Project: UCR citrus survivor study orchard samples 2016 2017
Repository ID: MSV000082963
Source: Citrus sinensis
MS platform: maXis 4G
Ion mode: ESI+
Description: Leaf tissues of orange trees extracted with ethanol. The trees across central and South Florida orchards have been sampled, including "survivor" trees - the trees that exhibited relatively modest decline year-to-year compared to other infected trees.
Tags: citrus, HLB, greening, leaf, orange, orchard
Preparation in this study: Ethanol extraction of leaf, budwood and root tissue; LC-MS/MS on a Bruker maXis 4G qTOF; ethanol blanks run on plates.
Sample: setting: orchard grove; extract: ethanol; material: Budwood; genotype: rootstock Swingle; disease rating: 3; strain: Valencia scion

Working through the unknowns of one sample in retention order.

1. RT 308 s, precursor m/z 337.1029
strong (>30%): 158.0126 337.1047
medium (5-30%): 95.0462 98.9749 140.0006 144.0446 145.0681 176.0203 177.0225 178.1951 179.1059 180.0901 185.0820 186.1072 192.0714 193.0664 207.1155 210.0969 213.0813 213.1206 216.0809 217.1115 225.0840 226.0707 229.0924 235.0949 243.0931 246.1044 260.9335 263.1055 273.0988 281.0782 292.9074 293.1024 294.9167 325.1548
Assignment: Ion formula probably C18H18NaO5+. Another ion of the same compound would help confirm this.

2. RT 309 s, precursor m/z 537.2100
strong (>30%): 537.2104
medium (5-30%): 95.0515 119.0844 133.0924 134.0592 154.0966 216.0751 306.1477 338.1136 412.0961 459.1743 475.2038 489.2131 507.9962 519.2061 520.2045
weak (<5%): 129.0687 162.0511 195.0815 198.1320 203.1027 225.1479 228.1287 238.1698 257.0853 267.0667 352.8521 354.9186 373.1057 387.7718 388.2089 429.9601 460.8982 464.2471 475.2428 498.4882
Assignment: Ion formula probably C30H33O9+. A better scan would help confirm this.

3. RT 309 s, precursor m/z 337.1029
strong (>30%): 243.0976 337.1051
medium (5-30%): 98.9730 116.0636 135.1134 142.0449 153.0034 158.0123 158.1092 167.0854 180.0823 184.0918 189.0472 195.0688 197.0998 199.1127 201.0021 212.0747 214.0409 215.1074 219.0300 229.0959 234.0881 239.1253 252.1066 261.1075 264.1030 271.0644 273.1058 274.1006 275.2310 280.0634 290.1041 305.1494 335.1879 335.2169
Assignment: Composition C18H18NaO5+; not identified further. Another ion of the same compound would help confirm this.

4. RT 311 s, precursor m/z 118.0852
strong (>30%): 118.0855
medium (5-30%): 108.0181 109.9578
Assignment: Ion formula probably C5H12NO2+. A better scan would help confirm this.

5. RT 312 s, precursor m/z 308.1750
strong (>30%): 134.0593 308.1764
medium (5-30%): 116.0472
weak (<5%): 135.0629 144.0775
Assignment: [M+H]+ of C19H21N3O, probably Evodiamide, CNc1ccccc1C(=O)N(C)CCc1c[nH]c2ccccc12. Estimated probability 0.73.
Peak assignments: 116.0472 = C8H6N+ from *c1c[nH]c2ccccc12; 134.0593 = C8H8NO+ from *C(=O)c1ccccc1NC; 308.1764 = C19H22N3O+ precursor
Chance of each structure for C19H21N3O [M+H]+: Evodiamide, CNc1ccccc1C(=O)N(C)CCc1c[nH]c2ccccc12 0.73; none of these 0.27

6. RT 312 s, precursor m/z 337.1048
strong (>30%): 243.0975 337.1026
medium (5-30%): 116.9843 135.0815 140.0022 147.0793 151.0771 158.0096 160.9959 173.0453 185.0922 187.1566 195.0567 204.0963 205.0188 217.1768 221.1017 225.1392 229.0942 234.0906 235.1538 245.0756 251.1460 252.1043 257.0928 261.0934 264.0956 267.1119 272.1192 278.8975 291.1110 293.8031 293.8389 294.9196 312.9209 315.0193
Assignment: Composition C18H18NaO5+; not identified further. Another ion of the same compound would help confirm this.

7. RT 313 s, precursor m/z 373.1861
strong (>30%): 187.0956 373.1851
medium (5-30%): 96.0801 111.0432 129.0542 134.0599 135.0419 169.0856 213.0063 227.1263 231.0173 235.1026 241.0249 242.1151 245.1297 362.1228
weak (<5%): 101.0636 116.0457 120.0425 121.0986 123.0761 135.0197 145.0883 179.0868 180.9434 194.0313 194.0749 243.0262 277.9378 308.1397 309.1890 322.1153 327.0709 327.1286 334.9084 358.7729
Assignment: Composition C18H29O8+; not identified further. A better scan would help confirm this. Estimated probability 0.94.
Peak assignments: 111.0432 = C6H7O2+; 129.0542 = C6H9O3+; 135.0419 = C8H7O2+; 169.0856 = C9H13O3+; 187.0956 = C9H15O4+; 227.1263 = C12H19O4+; 373.1851 = C18H29O8+ precursor

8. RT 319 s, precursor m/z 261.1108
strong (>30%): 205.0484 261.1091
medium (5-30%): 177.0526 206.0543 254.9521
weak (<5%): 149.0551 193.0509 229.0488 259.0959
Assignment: Ion C15H17O4+, likely [M+H]+ of C15H16O4; structure open. A better scan would help confirm this. Estimated probability 0.81.
Peak assignments: 177.0526 = C10H9O3+ loss of C5H8O; 205.0484 = C11H9O4+ loss of C4H8; 261.1091 = C15H17O4+ precursor

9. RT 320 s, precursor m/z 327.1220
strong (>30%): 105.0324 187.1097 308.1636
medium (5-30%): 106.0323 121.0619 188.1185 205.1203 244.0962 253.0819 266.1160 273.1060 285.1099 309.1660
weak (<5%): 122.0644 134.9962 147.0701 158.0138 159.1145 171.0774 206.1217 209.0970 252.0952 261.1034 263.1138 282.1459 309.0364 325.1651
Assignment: Ion formula probably C19H19O5+. Estimated probability 0.60.
Peak assignments: 105.0324 = C7H5O+; 159.1145 = C12H15+; 187.1097 = C13H15O+; 253.0819 = C16H13O3+ loss of C3H6O2; 285.1099 = C17H17O4+ loss of C2H2O

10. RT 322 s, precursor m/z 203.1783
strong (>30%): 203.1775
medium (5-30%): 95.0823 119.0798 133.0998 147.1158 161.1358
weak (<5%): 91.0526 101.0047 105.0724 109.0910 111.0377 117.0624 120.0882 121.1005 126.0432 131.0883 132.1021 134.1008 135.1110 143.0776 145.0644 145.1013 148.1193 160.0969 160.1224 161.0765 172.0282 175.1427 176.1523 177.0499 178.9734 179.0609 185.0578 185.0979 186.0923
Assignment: Composition C15H23+; not identified further.

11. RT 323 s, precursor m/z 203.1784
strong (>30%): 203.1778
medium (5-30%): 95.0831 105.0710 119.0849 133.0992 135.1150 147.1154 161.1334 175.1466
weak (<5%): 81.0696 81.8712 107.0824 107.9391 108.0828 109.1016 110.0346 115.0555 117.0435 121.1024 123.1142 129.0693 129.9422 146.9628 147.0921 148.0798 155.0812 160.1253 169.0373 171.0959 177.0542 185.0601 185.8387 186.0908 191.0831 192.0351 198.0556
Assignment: Composition C15H23+; not identified further. A better scan would help confirm this. Estimated probability 0.92.
Peak assignments: 81.0696 = C6H9+; 109.1016 = C8H13+ loss of C7H10; 119.0849 = C9H11+ loss of C6H12; 133.0992 = C10H13+ loss of C5H10; 135.1150 = C10H15+ loss of C5H8; 147.1154 = C11H15+ loss of C4H8; 175.1466 = C13H19+ loss of C2H4; 203.1778 = C15H23+ precursor

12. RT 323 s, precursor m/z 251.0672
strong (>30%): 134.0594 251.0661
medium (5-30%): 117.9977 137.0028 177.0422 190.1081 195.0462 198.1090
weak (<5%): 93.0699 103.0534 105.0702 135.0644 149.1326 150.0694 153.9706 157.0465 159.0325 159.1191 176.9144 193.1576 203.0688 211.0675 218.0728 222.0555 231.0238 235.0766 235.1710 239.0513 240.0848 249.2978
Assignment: Ion formula probably C14H12NaO3+. A better scan would help confirm this.

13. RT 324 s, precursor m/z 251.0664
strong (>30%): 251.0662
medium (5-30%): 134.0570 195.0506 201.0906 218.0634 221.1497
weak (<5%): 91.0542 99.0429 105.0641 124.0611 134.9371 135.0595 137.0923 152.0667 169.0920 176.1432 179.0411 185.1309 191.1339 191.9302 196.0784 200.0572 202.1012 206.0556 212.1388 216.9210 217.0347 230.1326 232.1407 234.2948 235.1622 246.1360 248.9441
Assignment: Ion formula probably C14H12NaO3+. A better scan would help confirm this.

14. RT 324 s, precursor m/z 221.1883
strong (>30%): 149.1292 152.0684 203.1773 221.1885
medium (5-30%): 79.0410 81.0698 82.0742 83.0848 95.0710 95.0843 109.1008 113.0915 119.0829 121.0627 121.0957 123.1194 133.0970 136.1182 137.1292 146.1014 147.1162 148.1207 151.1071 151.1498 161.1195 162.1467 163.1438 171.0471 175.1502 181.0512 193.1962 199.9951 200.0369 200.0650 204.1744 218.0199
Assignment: Ion formula probably C15H25O+.

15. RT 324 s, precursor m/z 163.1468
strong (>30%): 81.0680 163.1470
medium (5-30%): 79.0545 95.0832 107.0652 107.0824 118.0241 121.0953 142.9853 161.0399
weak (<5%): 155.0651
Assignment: Composition C12H19+; not identified further. A better scan would help confirm this.

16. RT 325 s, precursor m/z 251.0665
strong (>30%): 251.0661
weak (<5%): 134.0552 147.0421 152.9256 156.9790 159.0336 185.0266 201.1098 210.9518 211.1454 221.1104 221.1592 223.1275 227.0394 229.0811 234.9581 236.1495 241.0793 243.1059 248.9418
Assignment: Ion formula probably C14H12NaO3+. A better scan would help confirm this.
